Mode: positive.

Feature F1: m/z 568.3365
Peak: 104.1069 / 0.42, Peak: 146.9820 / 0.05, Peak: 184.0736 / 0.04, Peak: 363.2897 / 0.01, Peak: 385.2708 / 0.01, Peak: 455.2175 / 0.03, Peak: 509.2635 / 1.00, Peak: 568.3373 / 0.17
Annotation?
C28H52NNaO7P+; most likely C28H52NO7P as [M+Na]+. No structure assigned. Class: Glycerophospholipids. Estimated probability 0.92. RT 442 s.
Assigned peaks: 104.1069 C5H14NO+; 146.9820 C2H5NaO4P+; 509.2635 C25H43NaO7P+; 568.3373 C28H52NNaO7P+ precursor

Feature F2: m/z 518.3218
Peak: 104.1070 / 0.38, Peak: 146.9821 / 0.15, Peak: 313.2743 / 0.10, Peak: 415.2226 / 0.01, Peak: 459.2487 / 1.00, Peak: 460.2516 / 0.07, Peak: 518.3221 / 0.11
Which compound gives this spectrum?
Likely the lipid LPC 16:0 (C24H50NO7P, [M+Na]+). Estimated probability 0.72. RT 445 s.
Assigned peaks: 104.1070 C5H14NO+; 146.9821 C2H5NaO4P+; 313.2743 C19H37O3+; 459.2487 C21H41NaO7P+; 518.3221 C24H50NNaO7P+ precursor

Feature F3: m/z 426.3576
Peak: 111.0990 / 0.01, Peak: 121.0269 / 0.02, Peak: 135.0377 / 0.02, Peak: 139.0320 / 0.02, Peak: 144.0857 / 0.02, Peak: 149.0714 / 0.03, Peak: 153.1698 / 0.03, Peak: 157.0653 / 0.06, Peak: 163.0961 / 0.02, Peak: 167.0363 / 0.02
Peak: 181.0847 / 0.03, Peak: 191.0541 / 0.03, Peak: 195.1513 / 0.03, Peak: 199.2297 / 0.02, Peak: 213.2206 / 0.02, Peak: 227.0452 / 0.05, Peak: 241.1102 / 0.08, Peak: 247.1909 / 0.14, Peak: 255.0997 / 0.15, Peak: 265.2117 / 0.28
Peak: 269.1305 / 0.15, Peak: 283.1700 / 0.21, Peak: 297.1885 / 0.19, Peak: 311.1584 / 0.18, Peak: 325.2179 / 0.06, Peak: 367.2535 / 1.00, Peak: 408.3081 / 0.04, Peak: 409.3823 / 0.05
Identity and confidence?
Best ion formula, uncertain: C25H48NO4+. A better scan would help confirm this. Some main peaks are unassigned, so the spectrum may be mixed. RT 451 s.

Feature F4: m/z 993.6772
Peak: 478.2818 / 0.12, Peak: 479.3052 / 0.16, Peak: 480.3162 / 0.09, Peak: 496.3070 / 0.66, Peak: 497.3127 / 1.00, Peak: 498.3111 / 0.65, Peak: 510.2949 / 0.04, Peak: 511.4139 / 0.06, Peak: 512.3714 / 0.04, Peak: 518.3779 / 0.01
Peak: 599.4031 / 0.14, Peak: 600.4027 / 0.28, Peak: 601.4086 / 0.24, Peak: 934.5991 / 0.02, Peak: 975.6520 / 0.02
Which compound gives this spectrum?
Best ion formula, uncertain: C48H101N2O14P2+. The selected precursor is its M+2 isotope peak. Estimated probability 0.83. RT 460 s.

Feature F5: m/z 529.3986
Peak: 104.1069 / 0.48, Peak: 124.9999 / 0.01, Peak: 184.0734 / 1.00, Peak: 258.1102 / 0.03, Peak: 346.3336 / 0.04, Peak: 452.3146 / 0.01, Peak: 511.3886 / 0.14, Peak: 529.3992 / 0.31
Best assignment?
Precursor loses H2O to 511.3886. Ranked ion formulas (unconfirmed): C32H53N2O4+ (score 0.74, explains 89%); C25H58N2O7P+ (score 0.23, explains 100%). If right, neutral C32H52N2O4, [M+H]+. Under C32H53N2O4+: assigned ions: 511.3886 C32H51N2O3+, 104.1069 C5H14NO+. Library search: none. RT 464 s.

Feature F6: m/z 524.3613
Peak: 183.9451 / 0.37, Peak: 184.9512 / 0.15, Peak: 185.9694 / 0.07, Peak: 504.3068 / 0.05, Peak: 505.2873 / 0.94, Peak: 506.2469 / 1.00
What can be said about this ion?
The ion is C26H53NO7P+. The selected precursor is its M+2 isotope peak. RT 464 s.

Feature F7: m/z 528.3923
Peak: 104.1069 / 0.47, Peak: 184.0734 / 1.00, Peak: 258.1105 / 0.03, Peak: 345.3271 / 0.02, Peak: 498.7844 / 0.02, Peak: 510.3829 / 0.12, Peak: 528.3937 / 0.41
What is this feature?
Precursor loses H2O to 510.3829. By mass alone: 104.1069 C5H14NO+. Ranked ion formulas (unconfirmed): C28H55N3O4P+ (score 0.17, explains 89%). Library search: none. RT 465 s.

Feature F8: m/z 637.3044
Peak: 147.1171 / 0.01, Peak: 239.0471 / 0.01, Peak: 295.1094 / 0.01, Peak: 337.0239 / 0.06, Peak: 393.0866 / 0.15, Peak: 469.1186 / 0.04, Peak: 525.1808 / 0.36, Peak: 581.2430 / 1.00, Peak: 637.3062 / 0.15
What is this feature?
Best ion formula, uncertain: C33H51O8P2+. Another ion of the same compound would help confirm this. Estimated probability 0.66. RT 465 s.
Assigned peaks: 337.0239 C11H15O8P2+; 393.0866 C15H23O8P2+; 525.1808 C25H35O8P2+; 581.2430 C29H43O8P2+; 637.3062 C33H51O8P2+ precursor

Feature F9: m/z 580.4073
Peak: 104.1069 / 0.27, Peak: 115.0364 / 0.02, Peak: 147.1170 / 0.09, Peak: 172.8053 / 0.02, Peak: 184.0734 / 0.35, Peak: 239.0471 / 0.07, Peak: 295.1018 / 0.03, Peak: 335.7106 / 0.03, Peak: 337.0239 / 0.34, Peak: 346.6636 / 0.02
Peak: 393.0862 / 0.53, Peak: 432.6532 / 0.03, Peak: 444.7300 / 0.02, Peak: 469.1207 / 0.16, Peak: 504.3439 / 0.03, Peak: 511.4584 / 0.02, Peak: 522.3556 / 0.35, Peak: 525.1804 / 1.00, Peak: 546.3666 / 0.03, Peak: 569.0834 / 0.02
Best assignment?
Best ion formula, uncertain: C28H59N3O7P+. A better scan would help confirm this. Some main peaks are unassigned, so the spectrum may be mixed. RT 466 s.

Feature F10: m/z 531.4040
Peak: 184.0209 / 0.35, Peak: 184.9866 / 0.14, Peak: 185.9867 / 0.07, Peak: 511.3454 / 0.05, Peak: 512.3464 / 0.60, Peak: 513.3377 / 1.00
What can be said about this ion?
Best ion formula, uncertain: C33H55O5+. A better scan would help confirm this. Some main peaks are unassigned, so the spectrum may be mixed. RT 467 s.

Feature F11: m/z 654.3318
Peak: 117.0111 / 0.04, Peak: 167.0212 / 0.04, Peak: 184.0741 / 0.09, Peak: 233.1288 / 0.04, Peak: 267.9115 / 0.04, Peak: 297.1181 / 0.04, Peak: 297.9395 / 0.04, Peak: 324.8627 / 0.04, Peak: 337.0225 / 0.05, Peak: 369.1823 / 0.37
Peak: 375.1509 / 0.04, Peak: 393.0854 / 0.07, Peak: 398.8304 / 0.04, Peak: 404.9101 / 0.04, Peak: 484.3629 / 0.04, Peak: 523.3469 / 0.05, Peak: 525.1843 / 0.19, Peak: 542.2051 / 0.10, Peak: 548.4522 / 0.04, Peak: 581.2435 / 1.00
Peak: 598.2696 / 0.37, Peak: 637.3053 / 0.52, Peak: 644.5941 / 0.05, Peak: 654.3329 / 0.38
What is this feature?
Best ion formula, uncertain: C33H54NO8P2+. A better scan would help confirm this. Estimated probability 0.70. RT 469 s.
Assigned peaks: 184.0741 C5H15NO4P+; 337.0225 C11H15O8P2+; 369.1823 C19H30O5P+; 393.0854 C15H23O8P2+; 523.3469 C30H53O3P2+; 542.2051 C25H38NO8P2+; 581.2435 C29H43O8P2+; 598.2696 C29H46NO8P2+; 637.3053 C33H51O8P2+; 654.3329 C33H54NO8P2+ precursor

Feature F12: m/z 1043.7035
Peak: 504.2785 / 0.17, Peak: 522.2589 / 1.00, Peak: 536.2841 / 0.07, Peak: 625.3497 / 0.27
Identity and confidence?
The ion is C52H105N2O14P2+. A better scan would help confirm this. Some main peaks are unassigned, so the spectrum may be mixed. RT 470 s.

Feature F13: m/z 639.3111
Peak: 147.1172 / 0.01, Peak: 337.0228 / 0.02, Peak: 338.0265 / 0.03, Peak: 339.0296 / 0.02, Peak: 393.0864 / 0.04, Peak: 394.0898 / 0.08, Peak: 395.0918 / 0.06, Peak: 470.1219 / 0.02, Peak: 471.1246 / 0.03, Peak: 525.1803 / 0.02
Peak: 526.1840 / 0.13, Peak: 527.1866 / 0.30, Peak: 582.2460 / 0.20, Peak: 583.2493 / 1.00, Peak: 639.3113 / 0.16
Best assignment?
Precursor loses C4H8 to 583.2493. Ranked ion formulas (unconfirmed): C34H48NaO10+ (score 0.10, explains 70%). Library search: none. RT 470 s.

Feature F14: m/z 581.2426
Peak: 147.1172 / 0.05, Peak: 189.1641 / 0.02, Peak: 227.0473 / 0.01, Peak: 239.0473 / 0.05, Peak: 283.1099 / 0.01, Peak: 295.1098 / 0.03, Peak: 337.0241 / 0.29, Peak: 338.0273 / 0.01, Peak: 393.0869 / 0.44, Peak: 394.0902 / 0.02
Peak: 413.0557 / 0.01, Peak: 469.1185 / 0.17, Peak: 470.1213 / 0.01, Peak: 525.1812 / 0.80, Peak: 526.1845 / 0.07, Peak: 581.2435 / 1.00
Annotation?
Precursor loses C4H8 to 525.1812. By mass alone: 147.1172 C11H15+. Formula: undetermined. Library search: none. RT 475 s.

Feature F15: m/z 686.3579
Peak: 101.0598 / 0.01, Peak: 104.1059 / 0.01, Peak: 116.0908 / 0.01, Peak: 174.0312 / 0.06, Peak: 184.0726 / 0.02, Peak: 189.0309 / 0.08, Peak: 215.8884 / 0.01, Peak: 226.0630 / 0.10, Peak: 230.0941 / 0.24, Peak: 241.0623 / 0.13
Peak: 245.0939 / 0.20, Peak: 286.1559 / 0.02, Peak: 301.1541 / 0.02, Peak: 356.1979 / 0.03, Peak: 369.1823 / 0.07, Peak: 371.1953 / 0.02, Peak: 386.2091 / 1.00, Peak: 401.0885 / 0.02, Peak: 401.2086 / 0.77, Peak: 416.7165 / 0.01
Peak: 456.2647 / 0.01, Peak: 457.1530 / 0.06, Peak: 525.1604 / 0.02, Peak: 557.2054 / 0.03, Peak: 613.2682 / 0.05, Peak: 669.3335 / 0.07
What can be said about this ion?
Formula: undetermined. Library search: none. RT 483 s.

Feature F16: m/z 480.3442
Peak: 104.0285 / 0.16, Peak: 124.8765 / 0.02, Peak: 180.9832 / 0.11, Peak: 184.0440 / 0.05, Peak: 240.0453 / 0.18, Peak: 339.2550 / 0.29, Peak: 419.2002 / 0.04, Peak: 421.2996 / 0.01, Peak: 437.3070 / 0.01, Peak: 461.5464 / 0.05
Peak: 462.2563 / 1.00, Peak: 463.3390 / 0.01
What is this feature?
The ion is C24H51NO6P+. A better scan would help confirm this. Some main peaks are unassigned, so the spectrum may be mixed. RT 488 s.

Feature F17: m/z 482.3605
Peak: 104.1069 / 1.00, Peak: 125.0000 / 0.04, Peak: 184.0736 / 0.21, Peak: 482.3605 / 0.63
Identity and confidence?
Likely the lipid LPC O-16:0 (C24H52NO6P, [M+H]+). Estimated probability 0.84. RT 495 s.
Assigned peaks: 104.1069 C5H14NO+; 184.0736 C5H15NO4P+; 482.3605 C24H53NO6P+ precursor

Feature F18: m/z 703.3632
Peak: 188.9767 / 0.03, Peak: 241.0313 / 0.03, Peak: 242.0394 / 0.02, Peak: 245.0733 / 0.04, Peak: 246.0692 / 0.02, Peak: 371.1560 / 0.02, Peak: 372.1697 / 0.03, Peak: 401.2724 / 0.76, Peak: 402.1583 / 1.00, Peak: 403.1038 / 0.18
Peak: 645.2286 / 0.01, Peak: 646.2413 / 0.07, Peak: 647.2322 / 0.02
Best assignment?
Best ion formula, uncertain: C35H59O10P2+. The selected precursor is its M+2 isotope peak. Estimated probability 0.66. RT 508 s.

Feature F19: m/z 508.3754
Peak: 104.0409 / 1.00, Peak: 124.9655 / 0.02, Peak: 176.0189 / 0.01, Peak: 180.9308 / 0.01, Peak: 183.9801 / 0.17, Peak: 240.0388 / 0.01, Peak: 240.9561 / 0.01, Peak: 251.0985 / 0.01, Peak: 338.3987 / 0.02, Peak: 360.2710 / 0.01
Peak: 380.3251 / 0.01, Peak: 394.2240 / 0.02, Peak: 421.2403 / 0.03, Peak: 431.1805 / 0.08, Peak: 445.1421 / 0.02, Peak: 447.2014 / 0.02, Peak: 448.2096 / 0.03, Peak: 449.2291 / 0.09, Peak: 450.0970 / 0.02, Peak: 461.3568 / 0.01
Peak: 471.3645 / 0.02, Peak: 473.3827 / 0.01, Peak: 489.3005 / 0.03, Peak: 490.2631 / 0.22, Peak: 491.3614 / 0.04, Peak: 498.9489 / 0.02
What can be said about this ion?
Best ion formula, uncertain: C26H55NO6P+. Some main peaks are unassigned, so the spectrum may be mixed. RT 509 s.

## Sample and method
MS platform: LTQ Velos ETD
Study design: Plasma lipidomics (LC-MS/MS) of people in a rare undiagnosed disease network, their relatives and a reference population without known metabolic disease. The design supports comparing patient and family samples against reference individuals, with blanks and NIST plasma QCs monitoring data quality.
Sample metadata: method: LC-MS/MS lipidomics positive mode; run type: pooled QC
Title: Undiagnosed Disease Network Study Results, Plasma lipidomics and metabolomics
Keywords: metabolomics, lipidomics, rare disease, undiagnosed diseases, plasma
